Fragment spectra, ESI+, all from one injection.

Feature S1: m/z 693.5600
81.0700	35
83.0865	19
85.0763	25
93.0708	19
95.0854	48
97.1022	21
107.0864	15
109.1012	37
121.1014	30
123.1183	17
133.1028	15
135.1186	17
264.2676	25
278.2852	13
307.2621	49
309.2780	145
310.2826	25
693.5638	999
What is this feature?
By mass alone: 109.1012 C8H13+, 107.0864 C8H11+, 95.0854 C7H11+, 85.0763 C4H9N2+, 81.0700 C6H9+. Retention time: 575 s.

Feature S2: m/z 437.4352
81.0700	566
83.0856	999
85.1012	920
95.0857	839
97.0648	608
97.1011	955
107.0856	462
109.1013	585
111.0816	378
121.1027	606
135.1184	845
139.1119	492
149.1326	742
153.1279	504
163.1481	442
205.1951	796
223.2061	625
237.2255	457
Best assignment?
Formula candidates: C29H57O2+ 0.47. By mass alone: 163.1481 C12H19+, 153.1279 C10H17O+, 149.1326 C11H17+, 139.1119 C9H15O+, 109.1013 C8H13+, 107.0856 C8H11+, 97.1011 C7H13+, 95.0857 C7H11+, 85.1012 C6H13+, 83.0856 C6H11+, 81.0700 C6H9+. Retention time: 576 s.

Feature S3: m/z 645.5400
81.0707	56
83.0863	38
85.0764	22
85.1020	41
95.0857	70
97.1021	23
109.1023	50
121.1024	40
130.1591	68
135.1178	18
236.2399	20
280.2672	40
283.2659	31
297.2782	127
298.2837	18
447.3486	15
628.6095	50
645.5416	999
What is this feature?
By mass alone: 130.1591 C8H20N+, 97.1021 C7H13+, 95.0857 C7H11+, 85.1020 C6H13+, 85.0764 C4H9N2+, 83.0863 C6H11+, 81.0707 C6H9+. Retention time: 576 s.

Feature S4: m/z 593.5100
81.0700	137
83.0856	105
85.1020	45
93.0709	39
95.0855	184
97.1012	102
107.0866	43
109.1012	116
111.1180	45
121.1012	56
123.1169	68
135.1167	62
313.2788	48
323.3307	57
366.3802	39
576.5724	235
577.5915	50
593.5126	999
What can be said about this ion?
By mass alone: 109.1012 C8H13+, 97.1012 C7H13+, 95.0855 C7H11+, 85.1020 C6H13+, 83.0856 C6H11+, 81.0700 C6H9+. Retention time: 576 s.

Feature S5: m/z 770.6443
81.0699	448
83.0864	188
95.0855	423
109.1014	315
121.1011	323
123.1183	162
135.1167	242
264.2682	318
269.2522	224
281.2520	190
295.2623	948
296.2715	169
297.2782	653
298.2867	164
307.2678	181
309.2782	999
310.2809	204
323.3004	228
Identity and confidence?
By mass alone: 109.1014 C8H13+, 95.0855 C7H11+, 83.0864 C6H11+, 81.0699 C6H9+. Retention time: 577 s.

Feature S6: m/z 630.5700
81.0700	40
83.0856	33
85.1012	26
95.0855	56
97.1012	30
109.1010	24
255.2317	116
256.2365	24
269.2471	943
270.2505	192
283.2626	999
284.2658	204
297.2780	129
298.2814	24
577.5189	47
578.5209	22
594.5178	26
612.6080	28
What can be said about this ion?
Formula candidates: C37H76NO6+ 0.17. By mass alone: 95.0855 C7H11+. Retention time: 577 s.

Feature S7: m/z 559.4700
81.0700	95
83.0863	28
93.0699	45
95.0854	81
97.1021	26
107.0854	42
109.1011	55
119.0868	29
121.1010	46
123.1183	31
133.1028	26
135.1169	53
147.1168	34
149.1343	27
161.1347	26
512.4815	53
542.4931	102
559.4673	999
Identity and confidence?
By mass alone: 147.1168 C11H15+, 109.1011 C8H13+, 107.0854 C8H11+, 97.1021 C7H13+, 95.0854 C7H11+, 93.0699 C7H9+, 83.0863 C6H11+, 81.0700 C6H9+. Retention time: 579 s.

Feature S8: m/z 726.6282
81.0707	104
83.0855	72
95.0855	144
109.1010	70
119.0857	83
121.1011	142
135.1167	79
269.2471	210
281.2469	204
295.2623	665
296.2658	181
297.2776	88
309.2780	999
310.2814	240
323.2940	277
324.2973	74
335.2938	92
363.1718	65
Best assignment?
By mass alone: 119.0857 C9H11+, 109.1010 C8H13+, 95.0855 C7H11+, 83.0855 C6H11+, 81.0707 C6H9+. Retention time: 580 s.

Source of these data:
Organisms in the study include: Homo sapiens, Propionibacterium acnes
Acquired on: Q Exactive
Preparation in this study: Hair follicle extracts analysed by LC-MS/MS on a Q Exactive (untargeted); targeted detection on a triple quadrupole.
Data set: hair follicles propimycin detection
MassIVE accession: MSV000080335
